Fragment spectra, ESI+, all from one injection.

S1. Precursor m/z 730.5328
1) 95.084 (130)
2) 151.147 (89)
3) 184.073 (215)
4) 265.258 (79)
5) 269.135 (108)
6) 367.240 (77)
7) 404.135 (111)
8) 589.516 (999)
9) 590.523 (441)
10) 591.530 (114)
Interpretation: Ion formula probably C40H77NO8P+. Eluted at 11.0 min.
Assigned peaks: 95.084 C7H11+; 151.147 C11H19+; 184.073 C5H15NO4P+; 269.135 C21H17+; 589.516 C38H69O4+

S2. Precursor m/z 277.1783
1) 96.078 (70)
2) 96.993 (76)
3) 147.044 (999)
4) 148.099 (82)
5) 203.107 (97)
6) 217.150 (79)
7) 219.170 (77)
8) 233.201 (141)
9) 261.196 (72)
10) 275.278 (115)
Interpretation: Ion formula probably C17H25O3+. A better scan would help confirm this. Eluted at 11.0 min.
Possible structures for C17H24O3 [M+H]+ (probability): 3,5-Di-tert-butyl-4-hydroxycinnamic acid, (E)-, CC(C)(C)c1cc(C=CC(=O)O)cc(C(C)(C)C)c1O 0.30; butyl 3-(4-butoxyphenyl)prop-2-enoate, CCCCOC(=O)C=Cc1ccc(OCCCC)cc1 0.04; something else 0.66
Assigned peaks: 96.993 C4HO3+; 147.044 C9H7O2+; 203.107 C13H15O2+ (C4H10O lost)

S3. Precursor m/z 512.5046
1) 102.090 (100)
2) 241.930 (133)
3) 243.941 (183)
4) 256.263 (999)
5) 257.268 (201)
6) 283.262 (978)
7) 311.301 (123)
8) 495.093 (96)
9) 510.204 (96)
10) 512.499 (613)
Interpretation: Ion formula probably C32H66NO3+. Eluted at 11.3 min.
Assigned peaks: 102.090 C5H12NO+; 256.263 C16H34NO+; 283.262 C18H35O2+; 512.499 precursor

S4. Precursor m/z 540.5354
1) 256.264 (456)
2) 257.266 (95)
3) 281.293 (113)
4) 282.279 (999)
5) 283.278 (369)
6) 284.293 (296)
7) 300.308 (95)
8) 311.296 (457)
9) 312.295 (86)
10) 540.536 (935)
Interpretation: Composition C34H70NO3+; not identified further. A better scan would help confirm this. Eluted at 11.6 min.
Assigned peaks: 256.264 C16H34NO+; 282.279 C18H36NO+; 284.293 C18H38NO+; 311.296 C20H39O2+; 540.536 precursor

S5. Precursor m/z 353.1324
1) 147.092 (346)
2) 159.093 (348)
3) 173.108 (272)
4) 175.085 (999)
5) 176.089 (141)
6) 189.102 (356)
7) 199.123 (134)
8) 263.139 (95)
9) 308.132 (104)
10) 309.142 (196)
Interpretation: [M+H]+ of C16H20N2O7; best candidate, uncertain: Cc1cc2nc(C(=O)O)c(=O)n(CC(O)C(O)C(O)CO)c2cc1C. Eluted at 11.6 min.
Possible structures for C16H20N2O7 [M+H]+ (probability): Cc1cc2nc(C(=O)O)c(=O)n(CC(O)C(O)C(O)CO)c2cc1C 0.61; something else 0.39
Assigned peaks: 147.092 C9H11N2+; 159.093 C10H11N2+; 173.108 C11H13N2+; 175.085 C10H11N2O+; 189.102 C11H13N2O+; 199.123 C13H15N2+; 263.139 C14H19N2O3+ (C2H2O4 lost); 309.142 C15H21N2O5+ (CO2 lost)

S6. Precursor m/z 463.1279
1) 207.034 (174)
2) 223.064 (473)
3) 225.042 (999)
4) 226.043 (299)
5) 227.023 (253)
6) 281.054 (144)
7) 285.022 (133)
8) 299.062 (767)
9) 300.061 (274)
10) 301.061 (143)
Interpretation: Unknown. Eluted at 11.6 min.

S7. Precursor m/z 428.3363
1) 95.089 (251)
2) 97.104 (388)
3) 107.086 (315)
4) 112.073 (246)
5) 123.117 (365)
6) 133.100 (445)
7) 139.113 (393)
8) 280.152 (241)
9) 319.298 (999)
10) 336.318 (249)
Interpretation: Ion formula probably C24H46NO5+. Much of the strong signal is not assigned to this ion. Eluted at 11.8 min.

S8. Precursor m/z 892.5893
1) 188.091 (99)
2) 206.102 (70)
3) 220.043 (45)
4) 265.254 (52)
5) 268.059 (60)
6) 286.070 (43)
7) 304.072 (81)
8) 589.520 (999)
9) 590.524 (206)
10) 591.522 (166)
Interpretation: Ion formula probably C46H87NO13P+. Eluted at 11.9 min.
Assigned peaks: 188.091 C8H14NO4+; 206.102 C8H16NO5+; 265.254 C18H33O+; 589.520 C38H69O4+

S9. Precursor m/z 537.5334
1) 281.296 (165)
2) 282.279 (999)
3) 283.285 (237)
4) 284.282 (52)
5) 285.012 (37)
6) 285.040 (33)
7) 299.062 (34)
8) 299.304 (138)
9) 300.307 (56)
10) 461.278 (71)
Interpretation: Tentatively N-[2-(hexadecanoylamino)ethyl]hexadecanamide, CCCCCCCCCCCCCCCC(=O)NCCNC(=O)CCCCCCCCCCCCCCC or a related isomer (C34H68N2O2, [M+H]+). Eluted at 11.9 min.
Possible structures for C34H68N2O2 [M+H]+ (probability): N-[2-(hexadecanoylamino)ethyl]hexadecanamide, CCCCCCCCCCCCCCCC(=O)NCCNC(=O)CCCCCCCCCCCCCCC 0.64; something else 0.36
Assigned peaks: 281.296 C18H37N2+; 282.279 C18H36NO+; 299.304 C18H39N2O+

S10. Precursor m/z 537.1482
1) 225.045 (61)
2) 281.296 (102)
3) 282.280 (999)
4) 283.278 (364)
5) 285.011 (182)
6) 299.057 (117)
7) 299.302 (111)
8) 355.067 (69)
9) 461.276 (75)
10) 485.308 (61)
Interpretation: Reads as siloxane background ion. A better scan would help confirm this. Eluted at 12.1 min.

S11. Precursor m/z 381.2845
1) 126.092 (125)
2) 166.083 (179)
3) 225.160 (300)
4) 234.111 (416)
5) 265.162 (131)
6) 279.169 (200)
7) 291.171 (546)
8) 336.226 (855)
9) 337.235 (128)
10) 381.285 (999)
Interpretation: C20H37N4O3+; most likely C20H36N4O3 as [M+H]+. No structure assigned. Eluted at 12.1 min.
Assigned peaks: 126.092 C7H12NO+; 225.160 C12H21N2O2+; 279.169 C15H23N2O3+; 336.226 C18H30N3O3+ (C2H7N lost); 381.285 precursor

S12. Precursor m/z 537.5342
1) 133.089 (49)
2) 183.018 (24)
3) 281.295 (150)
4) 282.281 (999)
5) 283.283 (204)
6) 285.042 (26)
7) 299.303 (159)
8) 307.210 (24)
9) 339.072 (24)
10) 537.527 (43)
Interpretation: Tentatively N-[2-(hexadecanoylamino)ethyl]hexadecanamide, CCCCCCCCCCCCCCCC(=O)NCCNC(=O)CCCCCCCCCCCCCCC or a related isomer (C34H68N2O2, [M+H]+). Eluted at 12.4 min.
Possible structures for C34H68N2O2 [M+H]+ (probability): N-[2-(hexadecanoylamino)ethyl]hexadecanamide, CCCCCCCCCCCCCCCC(=O)NCCNC(=O)CCCCCCCCCCCCCCC 0.64; something else 0.36
Assigned peaks: 281.295 C18H37N2+; 282.281 C18H36NO+; 299.303 C18H39N2O+

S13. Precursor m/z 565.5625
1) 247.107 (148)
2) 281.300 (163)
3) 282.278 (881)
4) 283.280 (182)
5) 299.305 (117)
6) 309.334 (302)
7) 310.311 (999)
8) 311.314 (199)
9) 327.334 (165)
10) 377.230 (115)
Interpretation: Tentatively N-[2-(hexadecanoylamino)ethyl]octadecanamide, CCCCCCCCCCCCCCCCCC(=O)NCCNC(=O)CCCCCCCCCCCCCCC or a related isomer (C36H72N2O2, [M+H]+). A better scan would help confirm this. Eluted at 12.5 min.
Possible structures for C36H72N2O2 [M+H]+ (probability): N-[2-(hexadecanoylamino)ethyl]octadecanamide, CCCCCCCCCCCCCCCCCC(=O)NCCNC(=O)CCCCCCCCCCCCCCC 0.69; something else 0.31
Assigned peaks: 282.278 C18H36NO+; 299.305 C18H39N2O+; 310.311 C20H40NO+; 327.334 C20H43N2O+

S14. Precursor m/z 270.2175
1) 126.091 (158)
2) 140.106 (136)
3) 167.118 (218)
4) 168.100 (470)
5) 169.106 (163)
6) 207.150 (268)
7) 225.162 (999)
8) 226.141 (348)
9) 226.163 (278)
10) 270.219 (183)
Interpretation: C14H28N3O2+; most likely C14H27N3O2 as [M+H]+. No structure assigned. A better scan would help confirm this. Eluted at 12.5 min.
Assigned peaks: 126.091 C7H12NO+; 140.106 C8H14NO+; 167.118 C9H15N2O+; 207.150 C12H19N2O+ (C2H9NO lost); 225.162 C12H21N2O2+ (C2H7N lost); 270.219 precursor

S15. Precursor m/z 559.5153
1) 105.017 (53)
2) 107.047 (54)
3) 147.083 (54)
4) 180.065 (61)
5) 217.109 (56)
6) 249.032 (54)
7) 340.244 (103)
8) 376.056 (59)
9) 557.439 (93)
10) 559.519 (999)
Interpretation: Composition C34H68N2NaO2+; not identified further. This ion alone may not settle the call. Eluted at 12.5 min.

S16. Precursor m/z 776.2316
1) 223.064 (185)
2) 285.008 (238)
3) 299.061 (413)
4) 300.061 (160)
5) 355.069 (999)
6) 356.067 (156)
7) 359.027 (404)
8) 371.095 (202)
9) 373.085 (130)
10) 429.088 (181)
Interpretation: Reads as siloxane background ion. A better scan would help confirm this. Eluted at 12.6 min.

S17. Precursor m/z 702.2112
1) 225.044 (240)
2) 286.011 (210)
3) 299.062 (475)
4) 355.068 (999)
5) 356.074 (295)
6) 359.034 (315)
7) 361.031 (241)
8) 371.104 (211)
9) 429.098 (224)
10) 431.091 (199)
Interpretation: Reads as siloxane background ion. A better scan would help confirm this. Eluted at 12.6 min.

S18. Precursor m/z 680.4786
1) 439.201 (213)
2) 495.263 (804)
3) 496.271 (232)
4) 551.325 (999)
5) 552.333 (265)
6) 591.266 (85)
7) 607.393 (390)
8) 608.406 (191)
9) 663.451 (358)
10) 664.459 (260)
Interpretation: [M+NH4]+ of C42H63O4P, probably Tris(2,4-di-tert-butylphenyl)phosphate, CC(C)(C)c1ccc(OP(=O)(Oc2ccc(C(C)(C)C)cc2C(C)(C)C)Oc2ccc(C(C)(C)C)cc2C(C)(C)C)c(C(C)(C)C)c1. Eluted at 12.7 min.
Possible structures for C42H63O4P [M+NH4]+ (probability): Tris(2,4-di-tert-butylphenyl)phosphate, CC(C)(C)c1ccc(OP(=O)(Oc2ccc(C(C)(C)C)cc2C(C)(C)C)Oc2ccc(C(C)(C)C)cc2C(C)(C)C)c(C(C)(C)C)c1 0.79; something else 0.21
Assigned peaks: 439.201 C26H32O4P+; 495.263 C30H40O4P+; 551.325 C34H48O4P+; 607.393 C38H56O4P+ (C4H11N lost); 663.451 C42H64O4P+ (NH3 lost)

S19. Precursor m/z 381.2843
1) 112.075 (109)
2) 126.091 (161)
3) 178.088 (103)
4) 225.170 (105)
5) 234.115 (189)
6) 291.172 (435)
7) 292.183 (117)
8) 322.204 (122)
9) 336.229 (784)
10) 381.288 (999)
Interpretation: Ion formula probably C20H37N4O3+. A better scan would help confirm this. Eluted at 12.8 min.
Assigned peaks: 112.075 C6H10NO+; 126.091 C7H12NO+; 178.088 C10H12NO2+; 225.170 C11H21N4O+; 336.229 C18H30N3O3+ (C2H7N lost); 381.288 precursor

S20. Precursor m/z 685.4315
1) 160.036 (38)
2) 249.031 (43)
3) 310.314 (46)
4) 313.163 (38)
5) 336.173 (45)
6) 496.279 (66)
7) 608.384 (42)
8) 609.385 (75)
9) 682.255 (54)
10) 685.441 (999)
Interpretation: Ion formula probably C42H63NaO4P+. This ion alone may not settle the call. Eluted at 12.8 min.

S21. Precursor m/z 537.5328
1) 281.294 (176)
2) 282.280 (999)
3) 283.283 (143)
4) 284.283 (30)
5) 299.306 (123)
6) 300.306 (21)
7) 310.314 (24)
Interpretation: Tentatively N-[2-(hexadecanoylamino)ethyl]hexadecanamide, CCCCCCCCCCCCCCCC(=O)NCCNC(=O)CCCCCCCCCCCCCCC or a related isomer (C34H68N2O2, [M+H]+). Eluted at 12.9 min.
Possible structures for C34H68N2O2 [M+H]+ (probability): N-[2-(hexadecanoylamino)ethyl]hexadecanamide, CCCCCCCCCCCCCCCC(=O)NCCNC(=O)CCCCCCCCCCCCCCC 0.66; something else 0.34
Assigned peaks: 281.294 C18H37N2+; 282.280 C18H36NO+; 299.306 C18H39N2O+

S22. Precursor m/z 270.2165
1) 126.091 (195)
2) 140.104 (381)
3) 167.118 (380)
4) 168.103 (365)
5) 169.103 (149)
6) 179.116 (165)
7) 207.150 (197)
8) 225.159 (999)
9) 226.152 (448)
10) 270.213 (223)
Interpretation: Ion formula probably C14H28N3O2+. Eluted at 13.0 min.
Assigned peaks: 126.091 C7H12NO+; 167.118 C9H15N2O+; 168.103 C9H14NO2+; 207.150 C12H19N2O+ (C2H9NO lost); 225.159 C12H21N2O2+ (C2H7N lost)

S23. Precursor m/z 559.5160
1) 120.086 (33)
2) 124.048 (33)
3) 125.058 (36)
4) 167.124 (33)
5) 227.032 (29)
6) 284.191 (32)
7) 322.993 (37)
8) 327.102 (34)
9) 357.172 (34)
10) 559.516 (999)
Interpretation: Composition C34H68N2NaO2+; not identified further. This ion alone may not settle the call. Eluted at 13.0 min.

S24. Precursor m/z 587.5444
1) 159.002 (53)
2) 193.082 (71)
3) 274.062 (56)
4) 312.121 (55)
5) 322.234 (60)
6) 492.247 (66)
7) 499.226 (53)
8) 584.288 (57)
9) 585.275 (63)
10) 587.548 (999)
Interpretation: Composition C36H72N2NaO2+; not identified further. This ion alone may not settle the call. Eluted at 13.1 min.

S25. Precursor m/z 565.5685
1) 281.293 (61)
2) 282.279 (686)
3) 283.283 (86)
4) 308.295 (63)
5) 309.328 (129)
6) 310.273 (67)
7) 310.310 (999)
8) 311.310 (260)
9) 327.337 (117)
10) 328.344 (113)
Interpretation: Ion formula probably C36H73N2O2+. Eluted at 13.1 min.
Possible structures for C36H72N2O2 [M+H]+ (probability): N-[2-(hexadecanoylamino)ethyl]octadecanamide, CCCCCCCCCCCCCCCCCC(=O)NCCNC(=O)CCCCCCCCCCCCCCC 0.20; N-[4-(hexadecanoylamino)butyl]hexadecanamide, CCCCCCCCCCCCCCCC(=O)NCCCCNC(=O)CCCCCCCCCCCCCCC 0.08; something else 0.72
Assigned peaks: 281.293 C18H37N2+; 282.279 C18H36NO+; 308.295 C20H38NO+; 309.328 C20H41N2+; 310.273 C19H36NO2+; 310.310 C20H40NO+; 327.337 C20H43N2O+

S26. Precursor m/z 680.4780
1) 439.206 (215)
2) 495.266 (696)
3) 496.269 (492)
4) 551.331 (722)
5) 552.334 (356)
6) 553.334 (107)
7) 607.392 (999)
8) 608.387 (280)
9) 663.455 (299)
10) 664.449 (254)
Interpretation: Ion formula probably C42H67NO4P+. Eluted at 13.3 min.
Assigned peaks: 439.206 C26H32O4P+; 495.266 C30H40O4P+; 551.331 C34H48O4P+; 607.392 C38H56O4P+ (C4H11N lost); 608.387 C37H55NO4P+ (C5H12 lost); 663.455 C42H64O4P+ (NH3 lost); 664.449 C41H63NO4P+ (CH4 lost)

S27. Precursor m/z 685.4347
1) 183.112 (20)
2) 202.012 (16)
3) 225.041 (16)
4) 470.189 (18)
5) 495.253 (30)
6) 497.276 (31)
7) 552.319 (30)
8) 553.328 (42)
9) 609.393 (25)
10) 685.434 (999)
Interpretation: Ion formula probably C42H63NaO4P+. This ion alone may not settle the call. Eluted at 13.4 min.

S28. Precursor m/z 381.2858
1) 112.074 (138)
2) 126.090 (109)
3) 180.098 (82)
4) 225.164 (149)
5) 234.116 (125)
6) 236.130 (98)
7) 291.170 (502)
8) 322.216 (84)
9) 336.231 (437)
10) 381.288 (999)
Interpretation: Ion formula probably C20H37N4O3+. A better scan would help confirm this. Eluted at 13.4 min.

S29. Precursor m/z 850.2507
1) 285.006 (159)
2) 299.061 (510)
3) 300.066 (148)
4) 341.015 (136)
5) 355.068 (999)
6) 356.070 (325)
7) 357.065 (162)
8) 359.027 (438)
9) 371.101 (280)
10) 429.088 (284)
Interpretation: Reads as siloxane background ion. Eluted at 13.4 min.

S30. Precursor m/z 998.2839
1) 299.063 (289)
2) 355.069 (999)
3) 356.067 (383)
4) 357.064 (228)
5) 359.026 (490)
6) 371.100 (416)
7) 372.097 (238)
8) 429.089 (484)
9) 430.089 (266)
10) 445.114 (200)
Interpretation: Reads as siloxane background ion. Eluted at 13.5 min.

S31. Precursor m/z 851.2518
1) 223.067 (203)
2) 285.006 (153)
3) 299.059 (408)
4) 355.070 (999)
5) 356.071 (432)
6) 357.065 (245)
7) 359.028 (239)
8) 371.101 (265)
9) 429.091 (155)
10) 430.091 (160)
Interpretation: Reads as siloxane background ion. Eluted at 13.5 min.

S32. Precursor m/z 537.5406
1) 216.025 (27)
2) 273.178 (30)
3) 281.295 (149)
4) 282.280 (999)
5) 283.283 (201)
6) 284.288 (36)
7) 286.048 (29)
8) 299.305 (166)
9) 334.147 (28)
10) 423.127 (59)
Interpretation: Tentatively N-[2-(hexadecanoylamino)ethyl]hexadecanamide, CCCCCCCCCCCCCCCC(=O)NCCNC(=O)CCCCCCCCCCCCCCC or a related isomer (C34H68N2O2, [M+H]+). A better scan would help confirm this. Eluted at 13.5 min.
Possible structures for C34H68N2O2 [M+H]+ (probability): N-[2-(hexadecanoylamino)ethyl]hexadecanamide, CCCCCCCCCCCCCCCC(=O)NCCNC(=O)CCCCCCCCCCCCCCC 0.67; something else 0.33
Assigned peaks: 281.295 C18H37N2+; 282.280 C18H36NO+; 299.305 C18H39N2O+

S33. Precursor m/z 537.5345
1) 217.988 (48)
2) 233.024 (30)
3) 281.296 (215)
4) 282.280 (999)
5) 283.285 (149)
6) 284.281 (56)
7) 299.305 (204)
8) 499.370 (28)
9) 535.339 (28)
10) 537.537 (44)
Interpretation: Tentatively N-[2-(hexadecanoylamino)ethyl]hexadecanamide, CCCCCCCCCCCCCCCC(=O)NCCNC(=O)CCCCCCCCCCCCCCC or a related isomer (C34H68N2O2, [M+H]+). Eluted at 13.5 min.
Possible structures for C34H68N2O2 [M+H]+ (probability): N-[2-(hexadecanoylamino)ethyl]hexadecanamide, CCCCCCCCCCCCCCCC(=O)NCCNC(=O)CCCCCCCCCCCCCCC 0.64; something else 0.36
Assigned peaks: 281.296 C18H37N2+; 282.280 C18H36NO+; 299.305 C18H39N2O+; 537.537 precursor

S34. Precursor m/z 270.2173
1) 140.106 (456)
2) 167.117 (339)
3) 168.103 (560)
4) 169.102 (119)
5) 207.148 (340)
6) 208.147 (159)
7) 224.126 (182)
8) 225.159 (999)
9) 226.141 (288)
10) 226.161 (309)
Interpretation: Ion formula probably C14H28N3O2+. Eluted at 13.5 min.
Assigned peaks: 140.106 C8H14NO+; 167.117 C9H15N2O+; 168.103 C9H14NO2+; 207.148 C12H19N2O+ (C2H9NO lost); 225.159 C12H21N2O2+ (C2H7N lost)

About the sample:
Organism listed for the study: Colostethus panamansis
Instrument: maXis
This injection: setting: dorsal skin; extract: ethyl acetate; medium: R2A broth
Project: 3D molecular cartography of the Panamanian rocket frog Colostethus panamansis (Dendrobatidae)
